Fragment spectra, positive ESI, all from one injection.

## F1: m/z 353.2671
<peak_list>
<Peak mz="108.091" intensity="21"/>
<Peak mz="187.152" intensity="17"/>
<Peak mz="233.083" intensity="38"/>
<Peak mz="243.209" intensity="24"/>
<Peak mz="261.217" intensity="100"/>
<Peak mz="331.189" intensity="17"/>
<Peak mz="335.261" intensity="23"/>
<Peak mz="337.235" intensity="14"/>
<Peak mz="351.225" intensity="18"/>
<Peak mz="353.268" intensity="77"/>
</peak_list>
The ion is C21H37O4+. Much of the strong signal is not assigned to this ion. Elutes at 5.5 min.

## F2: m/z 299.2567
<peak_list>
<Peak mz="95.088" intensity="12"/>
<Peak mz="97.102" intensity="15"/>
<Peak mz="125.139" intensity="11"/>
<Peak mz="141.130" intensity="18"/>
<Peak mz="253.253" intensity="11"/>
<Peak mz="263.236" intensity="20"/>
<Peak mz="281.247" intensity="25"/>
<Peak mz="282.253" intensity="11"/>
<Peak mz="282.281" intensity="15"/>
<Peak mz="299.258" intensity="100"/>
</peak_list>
The ion is C18H35O3+. Elutes at 5.6 min.

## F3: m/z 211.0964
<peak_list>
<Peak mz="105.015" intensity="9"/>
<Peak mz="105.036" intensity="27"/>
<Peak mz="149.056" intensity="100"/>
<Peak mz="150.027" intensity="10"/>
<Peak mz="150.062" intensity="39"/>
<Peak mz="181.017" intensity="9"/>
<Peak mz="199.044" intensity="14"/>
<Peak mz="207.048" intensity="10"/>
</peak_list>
The ion is C11H15O4+. A better scan would help confirm this. Much of the strong signal is not assigned to this ion. Elutes at 5.7 min.

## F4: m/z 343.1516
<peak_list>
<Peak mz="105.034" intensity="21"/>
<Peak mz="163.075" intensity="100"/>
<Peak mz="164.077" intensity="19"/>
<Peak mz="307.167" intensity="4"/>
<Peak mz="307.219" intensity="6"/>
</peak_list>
[M+H]+ of C20H22O5; best candidate, uncertain: Di(propylene glycol) dibenzoate, CC(COCC(C)OC(=O)c1ccccc1)OC(=O)c1ccccc1. A better scan would help confirm this. Elutes at 5.7 min.
Structure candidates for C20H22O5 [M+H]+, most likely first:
- Di(propylene glycol) dibenzoate, CC(COCC(C)OC(=O)c1ccccc1)OC(=O)c1ccccc1: 56%
- 2-(2-benzoyloxypropoxy)propyl benzoate, CC(COC(=O)c1ccccc1)OCC(C)OC(=O)c1ccccc1: 8%
- 3-(3-benzoyloxypropoxy)propyl benzoate, O=C(OCCCOCCCOC(=O)c1ccccc1)c1ccccc1: 5%
- other: 31%
Peaks:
- m/z 163.075 C10H11O2+ loss of C10H12O3
- m/z 105.034 C7H5O+

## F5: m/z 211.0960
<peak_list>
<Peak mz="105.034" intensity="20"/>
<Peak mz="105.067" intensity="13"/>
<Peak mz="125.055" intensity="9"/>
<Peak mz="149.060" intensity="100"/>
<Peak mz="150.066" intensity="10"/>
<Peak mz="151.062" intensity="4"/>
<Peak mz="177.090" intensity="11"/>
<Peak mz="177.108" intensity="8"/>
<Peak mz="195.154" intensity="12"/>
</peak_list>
[M+H]+ of C11H14O4, probably 2-(2-Hydroxyethoxy)ethyl benzoate, O=C(OCCOCCO)c1ccccc1. Likely class: Benzene and substituted derivatives. A better scan would help confirm this. Elutes at 5.7 min.
Structure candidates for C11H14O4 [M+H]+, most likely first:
- 2-(2-Hydroxyethoxy)ethyl benzoate, O=C(OCCOCCO)c1ccccc1: 74%
- other: 26%
Peaks:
- m/z 149.060 C9H9O2+ (piece *CCOC(=O)c1ccccc1)
- m/z 105.034 C7H5O+ benzoyl

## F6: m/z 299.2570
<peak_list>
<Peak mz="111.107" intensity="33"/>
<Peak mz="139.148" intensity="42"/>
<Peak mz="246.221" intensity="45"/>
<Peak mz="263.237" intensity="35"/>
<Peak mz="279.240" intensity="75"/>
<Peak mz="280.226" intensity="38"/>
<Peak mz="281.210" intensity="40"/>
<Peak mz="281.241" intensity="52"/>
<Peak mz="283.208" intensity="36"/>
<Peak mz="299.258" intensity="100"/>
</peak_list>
Best ion formula, uncertain: C18H35O3+. A better scan would help confirm this. Much of the strong signal is not assigned to this ion. Elutes at 5.6 min.

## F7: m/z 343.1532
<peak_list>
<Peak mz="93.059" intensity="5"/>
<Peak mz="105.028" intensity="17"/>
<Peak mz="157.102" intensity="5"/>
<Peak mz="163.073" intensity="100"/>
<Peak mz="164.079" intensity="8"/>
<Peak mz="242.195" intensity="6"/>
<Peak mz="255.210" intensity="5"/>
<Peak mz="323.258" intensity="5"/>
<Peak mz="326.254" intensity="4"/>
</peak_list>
The ion is C20H23O5+. A better scan would help confirm this. Much of the strong signal is not assigned to this ion. Elutes at 5.8 min.

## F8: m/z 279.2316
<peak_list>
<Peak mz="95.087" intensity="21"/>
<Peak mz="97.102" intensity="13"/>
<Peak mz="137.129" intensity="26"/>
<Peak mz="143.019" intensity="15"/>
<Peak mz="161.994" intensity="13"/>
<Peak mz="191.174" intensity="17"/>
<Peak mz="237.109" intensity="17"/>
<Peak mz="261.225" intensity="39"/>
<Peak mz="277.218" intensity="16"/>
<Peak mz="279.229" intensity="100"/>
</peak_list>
Best ion formula, uncertain: C18H31O2+. Elutes at 5.6 min.

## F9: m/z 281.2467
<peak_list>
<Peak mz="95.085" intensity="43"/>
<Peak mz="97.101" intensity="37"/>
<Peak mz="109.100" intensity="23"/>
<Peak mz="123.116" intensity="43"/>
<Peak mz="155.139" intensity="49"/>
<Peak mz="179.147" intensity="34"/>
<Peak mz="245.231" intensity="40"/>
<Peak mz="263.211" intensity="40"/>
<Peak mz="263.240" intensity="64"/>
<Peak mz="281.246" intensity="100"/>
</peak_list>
The ion is C18H33O2+. Much of the strong signal is not assigned to this ion. Elutes at 5.6 min.

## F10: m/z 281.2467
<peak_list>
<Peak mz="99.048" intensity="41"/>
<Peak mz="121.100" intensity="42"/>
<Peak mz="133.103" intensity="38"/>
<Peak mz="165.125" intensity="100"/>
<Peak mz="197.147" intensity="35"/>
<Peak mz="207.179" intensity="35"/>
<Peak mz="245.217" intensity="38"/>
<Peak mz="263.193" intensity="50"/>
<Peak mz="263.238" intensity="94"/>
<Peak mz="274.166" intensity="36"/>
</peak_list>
Best ion formula, uncertain: C18H33O2+. Much of the strong signal is not assigned to this ion. Elutes at 5.5 min.

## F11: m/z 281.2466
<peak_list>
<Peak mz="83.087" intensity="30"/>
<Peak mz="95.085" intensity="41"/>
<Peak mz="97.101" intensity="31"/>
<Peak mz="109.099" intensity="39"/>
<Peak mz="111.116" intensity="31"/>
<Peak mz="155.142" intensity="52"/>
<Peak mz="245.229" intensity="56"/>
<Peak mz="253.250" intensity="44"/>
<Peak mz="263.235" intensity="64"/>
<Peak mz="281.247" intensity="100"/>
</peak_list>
The ion is C18H33O2+. Elutes at 5.6 min.

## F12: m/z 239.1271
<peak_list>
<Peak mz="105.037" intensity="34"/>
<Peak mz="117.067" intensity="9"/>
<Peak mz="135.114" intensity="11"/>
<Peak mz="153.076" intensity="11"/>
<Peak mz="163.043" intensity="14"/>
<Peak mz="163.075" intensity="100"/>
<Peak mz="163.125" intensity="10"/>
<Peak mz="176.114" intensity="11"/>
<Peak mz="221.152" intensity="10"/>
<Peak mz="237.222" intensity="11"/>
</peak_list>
The ion is C13H19O4+. A better scan would help confirm this. Elutes at 5.7 min.

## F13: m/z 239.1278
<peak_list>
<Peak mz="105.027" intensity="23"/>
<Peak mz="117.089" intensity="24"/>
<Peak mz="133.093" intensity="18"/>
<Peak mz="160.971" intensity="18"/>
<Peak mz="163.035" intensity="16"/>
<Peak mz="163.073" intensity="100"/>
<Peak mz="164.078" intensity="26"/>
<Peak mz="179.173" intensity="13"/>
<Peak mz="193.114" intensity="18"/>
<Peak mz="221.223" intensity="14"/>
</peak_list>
The ion is C13H19O4+. A better scan would help confirm this. Much of the strong signal is not assigned to this ion. Elutes at 5.7 min.

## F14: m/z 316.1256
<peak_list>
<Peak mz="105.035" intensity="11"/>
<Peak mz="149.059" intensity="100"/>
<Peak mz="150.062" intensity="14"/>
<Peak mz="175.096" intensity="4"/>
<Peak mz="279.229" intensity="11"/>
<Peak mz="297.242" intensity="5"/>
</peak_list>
[M+H]+ of C18H18O5; best candidate, uncertain: Diethylene glycol dibenzoate, O=C(OCCOCCOC(=O)c1ccccc1)c1ccccc1. The selected precursor is its M+1 isotope peak. Elutes at 5.6 min.

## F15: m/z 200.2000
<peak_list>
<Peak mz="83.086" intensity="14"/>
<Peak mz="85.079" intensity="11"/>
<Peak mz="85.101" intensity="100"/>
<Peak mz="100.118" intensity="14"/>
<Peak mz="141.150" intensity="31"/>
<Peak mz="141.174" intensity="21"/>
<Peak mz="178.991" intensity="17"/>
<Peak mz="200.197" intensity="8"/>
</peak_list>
Best ion formula, uncertain: C12H26NO+. Elutes at 5.5 min.
Structure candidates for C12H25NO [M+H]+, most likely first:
- N,2-diethyl-3-methyl-2-propan-2-ylbutanamide, CCNC(=O)C(CC)(C(C)C)C(C)C: 10%
- 3-methyl-1-(3-methylpentan-2-yl)piperidin-4-ol, CCC(C)C(C)N1CCC(O)C(C)C1: 3%
- other: 87%
Peaks:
- m/z 85.101 C6H13+ loss of C6H13NO
- m/z 83.086 C6H11+ loss of C6H15NO

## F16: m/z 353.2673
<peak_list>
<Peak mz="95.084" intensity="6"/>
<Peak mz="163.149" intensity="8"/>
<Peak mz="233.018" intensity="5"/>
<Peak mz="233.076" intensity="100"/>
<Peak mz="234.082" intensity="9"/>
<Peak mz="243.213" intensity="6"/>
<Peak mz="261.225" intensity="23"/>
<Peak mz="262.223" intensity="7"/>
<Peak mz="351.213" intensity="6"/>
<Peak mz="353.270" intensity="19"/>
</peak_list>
The ion is C21H37O4+. A better scan would help confirm this. Elutes at 5.6 min.

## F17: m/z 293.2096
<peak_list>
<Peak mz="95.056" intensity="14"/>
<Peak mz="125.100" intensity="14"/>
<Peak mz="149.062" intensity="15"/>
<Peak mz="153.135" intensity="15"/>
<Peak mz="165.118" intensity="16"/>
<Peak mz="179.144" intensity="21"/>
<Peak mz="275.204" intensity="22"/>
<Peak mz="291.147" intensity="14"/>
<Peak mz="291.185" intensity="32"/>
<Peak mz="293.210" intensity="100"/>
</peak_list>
Best ion formula, uncertain: C18H29O3+. A better scan would help confirm this. Much of the strong signal is not assigned to this ion. Elutes at 5.8 min.

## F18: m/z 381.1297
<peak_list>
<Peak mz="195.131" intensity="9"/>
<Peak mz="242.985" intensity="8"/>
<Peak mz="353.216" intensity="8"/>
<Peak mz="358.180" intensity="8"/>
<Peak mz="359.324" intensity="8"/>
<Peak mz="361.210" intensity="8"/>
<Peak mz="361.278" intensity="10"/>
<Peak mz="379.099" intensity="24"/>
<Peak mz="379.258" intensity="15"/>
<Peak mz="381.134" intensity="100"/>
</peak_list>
Best ion formula, uncertain: C20H22NaO6+. This ion alone may not settle the call. Elutes at 5.3 min.

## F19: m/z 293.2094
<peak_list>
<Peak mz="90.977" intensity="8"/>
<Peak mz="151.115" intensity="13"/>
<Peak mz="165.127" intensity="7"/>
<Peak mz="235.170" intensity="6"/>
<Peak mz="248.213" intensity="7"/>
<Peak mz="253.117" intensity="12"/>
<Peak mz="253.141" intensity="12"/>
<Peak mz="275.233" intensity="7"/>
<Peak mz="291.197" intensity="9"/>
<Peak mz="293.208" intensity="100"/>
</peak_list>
Not annotated. Elutes at 5.6 min.

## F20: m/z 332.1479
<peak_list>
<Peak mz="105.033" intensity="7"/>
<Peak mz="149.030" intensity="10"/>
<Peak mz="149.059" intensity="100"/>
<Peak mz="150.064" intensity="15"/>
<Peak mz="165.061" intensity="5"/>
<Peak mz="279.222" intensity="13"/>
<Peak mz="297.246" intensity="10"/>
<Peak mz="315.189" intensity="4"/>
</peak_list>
The ion is C18H22NO5+. A better scan would help confirm this. Elutes at 5.7 min.
Structure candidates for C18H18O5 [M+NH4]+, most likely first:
- Diethylene glycol dibenzoate, O=C(OCCOCCOC(=O)c1ccccc1)c1ccccc1: 30%
- other: 70%
Peaks:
- m/z 149.059 C9H9O2+ loss of C9H13NO3
- m/z 105.033 C7H5O+

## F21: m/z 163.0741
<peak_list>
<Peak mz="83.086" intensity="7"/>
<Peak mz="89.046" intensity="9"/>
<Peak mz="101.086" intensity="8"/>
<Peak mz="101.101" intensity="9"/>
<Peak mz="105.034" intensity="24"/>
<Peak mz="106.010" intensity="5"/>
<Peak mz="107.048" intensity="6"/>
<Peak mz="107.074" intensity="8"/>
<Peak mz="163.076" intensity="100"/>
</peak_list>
Best ion formula, uncertain: C10H11O2+. A better scan would help confirm this. Elutes at 5.7 min.

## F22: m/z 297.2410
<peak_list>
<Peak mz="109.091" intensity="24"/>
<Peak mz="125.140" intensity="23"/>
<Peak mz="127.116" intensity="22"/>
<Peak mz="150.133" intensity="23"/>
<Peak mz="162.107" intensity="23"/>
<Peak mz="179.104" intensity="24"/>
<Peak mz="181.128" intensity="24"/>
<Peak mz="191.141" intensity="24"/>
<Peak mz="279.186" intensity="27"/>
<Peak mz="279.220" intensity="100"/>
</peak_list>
Best ion formula, uncertain: C18H33O3+. A better scan would help confirm this. Much of the strong signal is not assigned to this ion. Elutes at 5.7 min.

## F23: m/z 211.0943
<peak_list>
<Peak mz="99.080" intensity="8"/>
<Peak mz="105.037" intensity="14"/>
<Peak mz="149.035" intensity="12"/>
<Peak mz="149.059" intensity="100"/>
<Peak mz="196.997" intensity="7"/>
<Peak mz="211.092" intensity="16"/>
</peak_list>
[M+H]+ of C11H14O4, probably 2-(2-Hydroxyethoxy)ethyl benzoate, O=C(OCCOCCO)c1ccccc1. Elutes at 5.6 min.
Structure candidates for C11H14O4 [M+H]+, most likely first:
- 2-(2-Hydroxyethoxy)ethyl benzoate, O=C(OCCOCCO)c1ccccc1: 71%
- other: 29%
Peaks:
- m/z 149.059 C9H9O2+ (piece *CCOC(=O)c1ccccc1)
- m/z 99.080 C6H11O+ loss of C5H4O3

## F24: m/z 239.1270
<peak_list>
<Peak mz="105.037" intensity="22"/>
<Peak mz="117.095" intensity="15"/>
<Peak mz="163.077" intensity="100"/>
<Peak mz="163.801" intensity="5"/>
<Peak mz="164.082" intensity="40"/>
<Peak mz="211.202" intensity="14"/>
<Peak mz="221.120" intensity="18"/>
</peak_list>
C13H19O4+; most likely C13H18O4 as [M+H]+. No structure assigned. Likely class: Benzene and substituted derivatives. A better scan would help confirm this. Elutes at 5.8 min.
Structure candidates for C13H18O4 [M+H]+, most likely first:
- 1-(2-hydroxypropoxy)propan-2-yl benzoate, CC(O)COCC(C)OC(=O)c1ccccc1: 17%
- 1-(1-hydroxypropan-2-yloxy)propan-2-yl benzoate, CC(CO)OCC(C)OC(=O)c1ccccc1: 8%
- 2-(2-hydroxypropoxy)propyl benzoate, CC(O)COC(C)COC(=O)c1ccccc1: 8%
- 3-(3-hydroxypropoxy)propyl benzoate, O=C(OCCCOCCCO)c1ccccc1: 5%
- 2-(1-hydroxypropan-2-yloxy)propyl benzoate, CC(CO)OC(C)COC(=O)c1ccccc1: 4%
- other: 58%
Peaks:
- m/z 163.077 C10H11O2+ loss of C3H8O2

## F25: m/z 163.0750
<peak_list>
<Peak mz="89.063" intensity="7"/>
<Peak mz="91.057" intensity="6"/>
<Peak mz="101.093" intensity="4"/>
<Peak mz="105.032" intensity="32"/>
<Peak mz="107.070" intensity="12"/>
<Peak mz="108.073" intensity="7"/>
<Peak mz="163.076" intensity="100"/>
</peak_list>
C10H11O2+; most likely C10H10O2 as [M+H]+. No structure assigned. Elutes at 5.7 min.

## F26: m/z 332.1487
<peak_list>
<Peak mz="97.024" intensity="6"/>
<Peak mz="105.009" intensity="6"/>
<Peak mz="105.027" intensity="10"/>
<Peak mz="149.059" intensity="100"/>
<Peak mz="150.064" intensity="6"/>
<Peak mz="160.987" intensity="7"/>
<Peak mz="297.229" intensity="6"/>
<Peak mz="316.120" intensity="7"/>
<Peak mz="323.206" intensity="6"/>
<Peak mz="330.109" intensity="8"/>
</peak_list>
C18H22NO5+; most likely C18H18O5 as [M+NH4]+. No structure assigned. A better scan would help confirm this. Elutes at 5.4 min.
Structure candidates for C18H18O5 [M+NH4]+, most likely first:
- Diethylene glycol dibenzoate, O=C(OCCOCCOC(=O)c1ccccc1)c1ccccc1: 43%
- other: 57%
Peaks:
- m/z 316.120 C17H18NO5+ loss of CH4
- m/z 149.059 C9H9O2+ loss of C9H13NO3

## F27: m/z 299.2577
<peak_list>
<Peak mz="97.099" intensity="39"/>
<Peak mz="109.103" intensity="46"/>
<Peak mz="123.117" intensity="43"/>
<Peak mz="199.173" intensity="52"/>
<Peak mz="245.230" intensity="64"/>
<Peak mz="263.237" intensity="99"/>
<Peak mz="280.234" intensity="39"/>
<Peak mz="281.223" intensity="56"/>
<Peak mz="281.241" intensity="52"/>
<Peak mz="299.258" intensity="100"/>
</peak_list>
Best ion formula, uncertain: C18H35O3+. Much of the strong signal is not assigned to this ion. Elutes at 5.5 min.

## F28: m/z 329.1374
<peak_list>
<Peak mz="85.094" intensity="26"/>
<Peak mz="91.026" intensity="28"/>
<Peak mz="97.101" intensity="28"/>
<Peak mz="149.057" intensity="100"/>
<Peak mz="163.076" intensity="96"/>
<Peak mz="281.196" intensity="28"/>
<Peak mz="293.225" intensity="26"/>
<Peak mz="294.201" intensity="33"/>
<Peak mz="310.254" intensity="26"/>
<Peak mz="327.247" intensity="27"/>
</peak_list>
Best ion formula, uncertain: C19H21O5+. A better scan would help confirm this. Much of the strong signal is not assigned to this ion. Elutes at 5.8 min.

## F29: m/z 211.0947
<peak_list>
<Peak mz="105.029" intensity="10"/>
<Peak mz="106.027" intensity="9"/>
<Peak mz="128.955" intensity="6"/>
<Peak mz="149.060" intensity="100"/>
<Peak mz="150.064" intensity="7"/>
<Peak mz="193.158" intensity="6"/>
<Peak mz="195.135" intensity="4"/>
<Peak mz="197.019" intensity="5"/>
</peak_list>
[M+H]+ of C11H14O4, probably 2-(2-Hydroxyethoxy)ethyl benzoate, O=C(OCCOCCO)c1ccccc1. Likely class: Benzene and substituted derivatives. A better scan would help confirm this. Elutes at 5.5 min.
Structure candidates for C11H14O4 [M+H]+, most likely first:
- 2-(2-Hydroxyethoxy)ethyl benzoate, O=C(OCCOCCO)c1ccccc1: 76%
- other: 24%
Peaks:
- m/z 149.060 C9H9O2+ (piece *CCOC(=O)c1ccccc1)

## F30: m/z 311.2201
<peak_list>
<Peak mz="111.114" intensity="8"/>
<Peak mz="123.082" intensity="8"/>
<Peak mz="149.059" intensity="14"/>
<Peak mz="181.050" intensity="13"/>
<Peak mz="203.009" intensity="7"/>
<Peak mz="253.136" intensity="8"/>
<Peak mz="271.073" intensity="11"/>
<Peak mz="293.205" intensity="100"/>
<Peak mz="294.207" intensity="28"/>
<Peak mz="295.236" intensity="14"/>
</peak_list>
The ion is C18H31O4+. A better scan would help confirm this. Elutes at 5.6 min.

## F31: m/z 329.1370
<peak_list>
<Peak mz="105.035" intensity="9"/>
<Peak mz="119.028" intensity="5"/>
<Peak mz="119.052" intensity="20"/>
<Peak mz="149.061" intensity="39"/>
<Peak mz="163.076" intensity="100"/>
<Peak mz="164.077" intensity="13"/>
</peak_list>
Best ion formula, uncertain: C19H21O5+. A better scan would help confirm this. Elutes at 5.7 min.
Peaks:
- m/z 163.076 C10H11O2+ loss of C9H10O3
- m/z 149.061 C9H9O2+ loss of C10H12O3
- m/z 105.035 C7H5O+

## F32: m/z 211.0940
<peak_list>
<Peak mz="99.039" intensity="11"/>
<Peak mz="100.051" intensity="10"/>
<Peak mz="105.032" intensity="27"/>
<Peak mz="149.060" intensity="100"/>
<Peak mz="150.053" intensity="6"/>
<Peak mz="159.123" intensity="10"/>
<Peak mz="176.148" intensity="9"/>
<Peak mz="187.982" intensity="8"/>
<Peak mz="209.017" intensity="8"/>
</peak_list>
[M+H]+ of C11H14O4; best candidate, uncertain: 2-(2-Hydroxyethoxy)ethyl benzoate, O=C(OCCOCCO)c1ccccc1. Elutes at 5.7 min.
Structure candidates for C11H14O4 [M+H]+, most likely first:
- 2-(2-Hydroxyethoxy)ethyl benzoate, O=C(OCCOCCO)c1ccccc1: 65%
- other: 35%
Peaks:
- m/z 149.060 C9H9O2+ loss of C2H6O2
- m/z 105.032 C7H5O+ loss of C4H10O3

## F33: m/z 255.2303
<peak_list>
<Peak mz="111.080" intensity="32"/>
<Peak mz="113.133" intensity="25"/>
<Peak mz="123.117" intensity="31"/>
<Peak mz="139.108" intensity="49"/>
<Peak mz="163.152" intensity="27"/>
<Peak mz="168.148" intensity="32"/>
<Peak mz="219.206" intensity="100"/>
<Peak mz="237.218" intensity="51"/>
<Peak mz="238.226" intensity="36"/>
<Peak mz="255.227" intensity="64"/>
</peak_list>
Low-mass fragments fit 123.117 C9H15+, 113.133 C8H17+. Elutes at 5.7 min.

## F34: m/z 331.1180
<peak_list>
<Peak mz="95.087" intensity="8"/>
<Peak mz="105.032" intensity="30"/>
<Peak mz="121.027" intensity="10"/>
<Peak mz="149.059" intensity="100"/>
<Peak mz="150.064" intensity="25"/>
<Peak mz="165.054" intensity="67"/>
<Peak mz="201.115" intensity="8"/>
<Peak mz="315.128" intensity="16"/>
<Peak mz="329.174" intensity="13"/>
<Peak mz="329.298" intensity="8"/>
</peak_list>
C18H19O6+; most likely C18H18O6 as [M+H]+. No structure assigned. Likely class: Benzene and substituted derivatives. A better scan would help confirm this. Elutes at 5.6 min.
Structure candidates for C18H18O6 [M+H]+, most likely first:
- O=C(OCCOCCOC(=O)c1ccc(O)cc1)c1ccccc1 (in silico): 7%
- O=C(OCCOCCOC(=O)c1ccccc1O)c1ccccc1 (in silico): 4%
- other: 89%
Peaks:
- m/z 165.054 C9H9O3+ loss of C9H10O3
- m/z 149.059 C9H9O2+ loss of C9H10O4
- m/z 121.027 C7H5O2+
- m/z 105.032 C7H5O+
- m/z 95.087 C7H11+

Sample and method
Species: Homo sapiens
Acquired on: maXis
Study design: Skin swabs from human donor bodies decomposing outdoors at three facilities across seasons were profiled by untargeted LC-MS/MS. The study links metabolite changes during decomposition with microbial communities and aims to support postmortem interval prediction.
Sample metadata: treatment: decomposition of donor body outdoors; material: skin swab; method: reverse phase C18, positive ESI, maXis II; clinical group: deceased; extract: 80% methanol
Study: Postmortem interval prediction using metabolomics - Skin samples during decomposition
